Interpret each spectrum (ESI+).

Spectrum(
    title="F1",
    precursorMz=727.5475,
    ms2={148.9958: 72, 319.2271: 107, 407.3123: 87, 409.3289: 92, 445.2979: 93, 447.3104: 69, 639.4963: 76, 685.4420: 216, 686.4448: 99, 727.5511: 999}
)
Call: Tentative composition C43H76NaO7+. Retention 714 s.

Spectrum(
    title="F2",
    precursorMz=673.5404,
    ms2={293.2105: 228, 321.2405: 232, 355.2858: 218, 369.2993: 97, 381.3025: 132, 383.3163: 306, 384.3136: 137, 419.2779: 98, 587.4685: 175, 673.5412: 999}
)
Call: Tentative composition C40H74NaO6+. Retention 702 s.
Peaks:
355.2858 = C21H39O4+
383.3163 = C23H43O4+
419.2779 = C23H40NaO5+
673.5412 = C40H74NaO6+ (precursor)

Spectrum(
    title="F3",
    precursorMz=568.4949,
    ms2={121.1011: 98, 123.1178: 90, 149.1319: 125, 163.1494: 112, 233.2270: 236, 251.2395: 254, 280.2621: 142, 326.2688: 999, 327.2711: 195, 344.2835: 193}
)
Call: Tentatively CC(C)CCCCCCCCCCCC(=O)OC(CCCCCCCCCCCC(C)C)CC(=O)NCC(=O)O or a related isomer (C34H65NO5, [M+H]+). Likely class: Carboxylic acids and derivatives. Retention 673 s.
Peaks:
121.1011 = C9H13+
123.1178 = C9H15+
149.1319 = C11H17+
233.2270 = C17H29+
280.2621 = C18H34NO+
326.2688 = C19H36NO3+
Chance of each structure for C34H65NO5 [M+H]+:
CC(C)CCCCCCCCCCCC(=O)OC(CCCCCCCCCCCC(C)C)CC(=O)NCC(=O)O (41%)
other (59%)

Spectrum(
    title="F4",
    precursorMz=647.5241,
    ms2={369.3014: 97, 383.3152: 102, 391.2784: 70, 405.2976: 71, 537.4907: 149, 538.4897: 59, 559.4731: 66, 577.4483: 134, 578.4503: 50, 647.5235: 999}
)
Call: Ion C38H72NaO6+, likely [M+Na]+ of C38H72O6; structure open. This scan alone may not settle the call. Retention 702 s.
Peaks:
369.3014 = C22H41O4+
405.2976 = C23H42NaO4+
537.4907 = C34H65O4+
647.5235 = C38H72NaO6+ (precursor)

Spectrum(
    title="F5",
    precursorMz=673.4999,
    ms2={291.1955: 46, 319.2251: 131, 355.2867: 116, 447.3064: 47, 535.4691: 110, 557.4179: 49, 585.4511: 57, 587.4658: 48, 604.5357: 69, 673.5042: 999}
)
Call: Tentative composition C39H70NaO7+. Retention 681 s.
Peaks:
291.1955 = C18H27O3+
447.3064 = C25H44NaO5+
557.4179 = C33H58NaO5+
673.5042 = C39H70NaO7+ (precursor)

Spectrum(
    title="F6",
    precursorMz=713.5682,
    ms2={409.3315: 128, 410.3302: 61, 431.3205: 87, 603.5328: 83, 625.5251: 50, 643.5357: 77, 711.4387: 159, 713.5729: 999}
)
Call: Composition C43H78NaO6+; not identified further. This scan alone may not settle the call. Retention 762 s.

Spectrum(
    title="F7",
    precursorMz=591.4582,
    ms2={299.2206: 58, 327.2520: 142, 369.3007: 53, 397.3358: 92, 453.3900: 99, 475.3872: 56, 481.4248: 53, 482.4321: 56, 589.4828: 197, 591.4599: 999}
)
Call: Composition C34H64NaO6+; not identified further. Retention 723 s.
Peaks:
369.3007 = C22H41O4+
453.3900 = C26H54NaO4+
591.4599 = C34H64NaO6+ (precursor)

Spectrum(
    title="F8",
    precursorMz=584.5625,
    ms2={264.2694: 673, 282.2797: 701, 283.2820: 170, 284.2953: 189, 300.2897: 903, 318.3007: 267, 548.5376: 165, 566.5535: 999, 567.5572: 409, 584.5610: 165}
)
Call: Ion C36H74NO4+, likely [M+H]+ of C36H73NO4; structure open. Retention 699 s.
Peaks:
264.2694 = C18H34N+
282.2797 = C18H36NO+
284.2953 = C18H38NO+
300.2897 = C18H38NO2+
318.3007 = C18H40NO3+
548.5376 = C36H70NO2+ (2 H2O lost)
566.5535 = C36H72NO3+ (H2O lost)
584.5610 = C36H74NO4+ (precursor)

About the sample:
Source given for the study: food metagenome
MS platform: maXis
Sample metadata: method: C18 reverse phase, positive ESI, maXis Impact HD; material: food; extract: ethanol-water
Data set: GFOP - Food - Plate1-26;28
